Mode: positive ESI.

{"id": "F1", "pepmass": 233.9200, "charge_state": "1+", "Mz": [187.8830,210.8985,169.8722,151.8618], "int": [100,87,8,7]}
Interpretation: Reads as inorganic or metal-containing ion. Estimated probability 0.80. Retention time: 11.4 min.

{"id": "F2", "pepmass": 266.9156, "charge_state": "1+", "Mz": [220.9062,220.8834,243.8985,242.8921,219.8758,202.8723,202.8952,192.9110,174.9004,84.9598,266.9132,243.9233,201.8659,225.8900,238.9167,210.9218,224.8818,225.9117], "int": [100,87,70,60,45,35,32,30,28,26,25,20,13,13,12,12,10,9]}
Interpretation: Reads as inorganic or metal-containing ion. Estimated probability 0.80. Retention time: 12.2 min.

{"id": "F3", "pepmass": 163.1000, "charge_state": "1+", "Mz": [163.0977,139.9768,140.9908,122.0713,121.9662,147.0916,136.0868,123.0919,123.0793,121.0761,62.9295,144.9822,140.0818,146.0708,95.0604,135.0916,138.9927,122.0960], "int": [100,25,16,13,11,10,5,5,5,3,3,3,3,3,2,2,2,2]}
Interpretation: Tentative composition C8H11N4+. Retention time: 11.8 min.

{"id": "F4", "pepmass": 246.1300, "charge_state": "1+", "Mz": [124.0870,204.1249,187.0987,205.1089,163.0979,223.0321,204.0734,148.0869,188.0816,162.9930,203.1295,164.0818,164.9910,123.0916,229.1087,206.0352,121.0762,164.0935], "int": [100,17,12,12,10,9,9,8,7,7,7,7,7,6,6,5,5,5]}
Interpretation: Unknown. Retention time: 11.8 min.

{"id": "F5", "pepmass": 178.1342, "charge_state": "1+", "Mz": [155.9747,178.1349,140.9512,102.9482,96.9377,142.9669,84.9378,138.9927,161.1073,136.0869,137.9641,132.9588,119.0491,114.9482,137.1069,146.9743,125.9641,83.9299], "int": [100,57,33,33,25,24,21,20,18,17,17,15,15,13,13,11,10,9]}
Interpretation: Tentative composition C10H16N3+. This ion alone may not settle the call. Retention time: 11.8 min.

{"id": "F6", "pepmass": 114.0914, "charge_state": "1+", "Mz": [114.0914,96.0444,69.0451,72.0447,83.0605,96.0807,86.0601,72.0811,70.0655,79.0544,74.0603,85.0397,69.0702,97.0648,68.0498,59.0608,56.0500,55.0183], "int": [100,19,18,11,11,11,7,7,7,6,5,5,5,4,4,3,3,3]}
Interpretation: Ion C6H12NO+, likely [M+H]+ of C6H11NO; structure open. Estimated probability 0.82. Retention time: 11.7 min.
Possible structures for C6H11NO [M+H]+ (probability): Caprolactam, OC1=NCCCCC1 24%; 3-iminohexan-2-one, CCCC(=N)C(C)=O 11%; 1-imino-4-methylpentan-2-one, CC(C)CC(=O)C=N 3%; none of these 62%
Fragment ions: m/z 114.0914 C6H12NO+ (precursor); m/z 97.0648 C6H9O+ loss of NH3; m/z 96.0807 C6H10N+ loss of H2O; m/z 86.0601 C4H8NO+ loss of C2H4; m/z 79.0544 C6H7+ loss of H2O + NH3; m/z 74.0603 C3H8NO+ loss of C3H4; m/z 72.0811 C4H10N+ loss of C2H2O; m/z 72.0447 C3H6NO+ loss of C3H6; m/z 70.0655 C4H8N+ loss of C2H4O; m/z 69.0702 C5H9+ loss of CH3NO; m/z 68.0498 C4H6N+ loss of C2H6O; m/z 56.0500 C3H6N+ loss of C3H6O; m/z 55.0183 C3H3O+ loss of C3H9N

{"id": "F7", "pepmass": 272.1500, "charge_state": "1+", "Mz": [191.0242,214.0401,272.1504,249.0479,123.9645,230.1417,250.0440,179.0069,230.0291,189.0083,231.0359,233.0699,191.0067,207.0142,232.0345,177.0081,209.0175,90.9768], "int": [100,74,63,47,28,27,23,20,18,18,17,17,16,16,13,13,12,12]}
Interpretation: Tentative composition C14H18N5O+. This ion alone may not settle the call. Some main peaks are unassigned, so the spectrum may be mixed. Retention time: 11.8 min.

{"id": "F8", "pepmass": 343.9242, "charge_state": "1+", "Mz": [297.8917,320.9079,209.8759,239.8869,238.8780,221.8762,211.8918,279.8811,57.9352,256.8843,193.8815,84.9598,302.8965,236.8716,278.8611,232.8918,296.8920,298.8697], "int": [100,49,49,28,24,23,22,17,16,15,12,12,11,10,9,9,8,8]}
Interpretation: Reads as inorganic or metal-containing ion. Estimated probability 0.80. Retention time: 11.9 min.

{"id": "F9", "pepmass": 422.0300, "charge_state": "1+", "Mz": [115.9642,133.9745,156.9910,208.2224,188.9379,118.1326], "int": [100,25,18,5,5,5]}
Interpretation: Reads as inorganic or metal-containing ion. Estimated probability 0.80. Retention time: 11.7 min.

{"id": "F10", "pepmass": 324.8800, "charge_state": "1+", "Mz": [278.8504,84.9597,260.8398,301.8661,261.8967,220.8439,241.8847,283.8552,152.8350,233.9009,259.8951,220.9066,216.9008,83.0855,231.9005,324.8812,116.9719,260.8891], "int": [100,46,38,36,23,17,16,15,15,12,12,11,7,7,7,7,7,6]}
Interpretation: Reads as inorganic or metal-containing ion. Estimated probability 0.65. Retention time: 11.9 min.

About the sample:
Organism: Mus musculus
MS platform: Q Exactive
Strain: C57BL/6N
Extract: methanol-water (4:1)
Material: serum
Method: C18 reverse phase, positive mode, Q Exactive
Treatment: sleep deprivation
Title: ONR Primary - plasma
MassIVE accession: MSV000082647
